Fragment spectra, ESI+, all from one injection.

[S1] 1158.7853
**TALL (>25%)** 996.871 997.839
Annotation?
Tentative composition C60H113NNaO18+. This ion alone may not settle the call. Eluted at 23.9 min.

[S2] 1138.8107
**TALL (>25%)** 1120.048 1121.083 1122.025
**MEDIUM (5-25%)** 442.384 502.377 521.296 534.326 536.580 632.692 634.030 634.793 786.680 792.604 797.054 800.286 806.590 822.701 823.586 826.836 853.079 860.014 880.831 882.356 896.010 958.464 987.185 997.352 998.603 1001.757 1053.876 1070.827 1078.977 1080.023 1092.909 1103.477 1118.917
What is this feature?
Tentative composition C60H114NO18+. The selected precursor is its M+2 isotope peak. Eluted at 23.9 min.

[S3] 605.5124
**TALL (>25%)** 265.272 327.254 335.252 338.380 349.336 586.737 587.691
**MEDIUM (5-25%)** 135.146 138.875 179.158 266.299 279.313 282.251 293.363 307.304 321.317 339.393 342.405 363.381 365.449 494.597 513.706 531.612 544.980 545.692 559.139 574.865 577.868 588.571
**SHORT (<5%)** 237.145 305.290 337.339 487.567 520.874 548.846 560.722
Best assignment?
Tentative composition C36H70NaO5+. This ion alone may not settle the call. Eluted at 23.9 min.

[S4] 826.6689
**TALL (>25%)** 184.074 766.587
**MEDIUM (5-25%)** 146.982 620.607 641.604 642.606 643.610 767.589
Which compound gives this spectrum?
Likely formula C48H92NO7P ([M+H]+, ion C48H93NO7P+). Likely class: Glycerophospholipids. Confidence 0.89. Eluted at 24.0 min.
Annotated peaks: 184.074 C5H15NO4P+ | 641.604 C47H77+ | 766.587 C45H83O7P+•

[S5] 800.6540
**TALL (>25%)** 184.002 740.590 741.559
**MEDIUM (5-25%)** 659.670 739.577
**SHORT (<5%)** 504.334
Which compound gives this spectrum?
Ion formula C46H91NO7P+; adduct and structure open. A better scan would help confirm this. Eluted at 24.0 min.

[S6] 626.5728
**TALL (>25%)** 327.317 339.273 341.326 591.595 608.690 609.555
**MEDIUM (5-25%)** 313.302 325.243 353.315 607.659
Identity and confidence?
Tentative composition C38H76NO5+. A better scan would help confirm this. Some main peaks are unassigned, so the spectrum may be mixed. Eluted at 24.0 min.

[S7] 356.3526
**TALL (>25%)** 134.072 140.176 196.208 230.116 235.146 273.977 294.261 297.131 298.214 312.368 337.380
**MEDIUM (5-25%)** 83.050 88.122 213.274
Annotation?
Tentative composition C22H46NO2+. Some main peaks are unassigned, so the spectrum may be mixed. Eluted at 24.0 min.

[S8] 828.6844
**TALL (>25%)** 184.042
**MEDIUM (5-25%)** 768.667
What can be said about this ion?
Tentative composition C48H95NO7P+. A better scan would help confirm this. Some main peaks are unassigned, so the spectrum may be mixed. Eluted at 24.0 min.

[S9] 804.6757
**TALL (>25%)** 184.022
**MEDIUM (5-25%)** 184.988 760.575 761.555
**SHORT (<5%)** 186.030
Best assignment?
Tentative composition C46H93NO7P+. The selected precursor is its M+2 isotope peak. Eluted at 24.1 min.

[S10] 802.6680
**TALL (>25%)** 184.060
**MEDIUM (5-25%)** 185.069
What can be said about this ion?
Tentative composition C46H93NO7P+. A better scan would help confirm this. Confidence 0.71. Eluted at 24.1 min.
Annotated peaks: 184.060 C8H10NO4+

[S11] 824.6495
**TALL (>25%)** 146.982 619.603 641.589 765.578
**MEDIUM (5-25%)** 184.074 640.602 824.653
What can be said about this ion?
Tentative composition C46H92NNaO7P+. Likely class: Glycerophospholipids. Confidence 0.64. Eluted at 24.1 min.
Annotated peaks: 146.982 C2H5NaO4P+ | 619.603 C41H79O3+ | 641.589 C43H77O3+ | 765.578 C43H83NaO7P+ (C3H9N lost) | 824.653 C46H92NNaO7P+ (precursor)

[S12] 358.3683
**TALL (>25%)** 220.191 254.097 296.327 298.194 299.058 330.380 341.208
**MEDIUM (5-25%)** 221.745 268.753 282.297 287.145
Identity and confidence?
Tentative composition C22H48NO2+. Eluted at 24.1 min.

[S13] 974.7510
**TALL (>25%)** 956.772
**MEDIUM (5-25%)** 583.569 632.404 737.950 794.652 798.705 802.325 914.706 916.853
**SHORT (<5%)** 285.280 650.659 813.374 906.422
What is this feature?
Tentative composition C54H104NO13+. A better scan would help confirm this. Some main peaks are unassigned, so the spectrum may be mixed. Eluted at 24.2 min.

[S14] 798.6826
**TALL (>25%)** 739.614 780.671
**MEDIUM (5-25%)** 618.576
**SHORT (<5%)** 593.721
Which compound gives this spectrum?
Tentative composition C47H92NO8+. Eluted at 24.2 min.

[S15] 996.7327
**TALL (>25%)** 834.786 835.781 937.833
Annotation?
Tentative composition C54H103NNaO13+. A better scan would help confirm this. Eluted at 24.2 min.

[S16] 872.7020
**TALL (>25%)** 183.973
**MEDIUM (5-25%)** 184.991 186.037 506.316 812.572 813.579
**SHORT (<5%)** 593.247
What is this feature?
Tentative composition C50H97NO8P+. The selected precursor is its M+2 isotope peak. Eluted at 24.3 min.

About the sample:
Sample origin: Homo sapiens
Acquired on: LTQ Orbitrap Velos
Run details: time: 48 h; material: cells; strain: HEK293T; treatment: viral protein NSP8 plasmid
Data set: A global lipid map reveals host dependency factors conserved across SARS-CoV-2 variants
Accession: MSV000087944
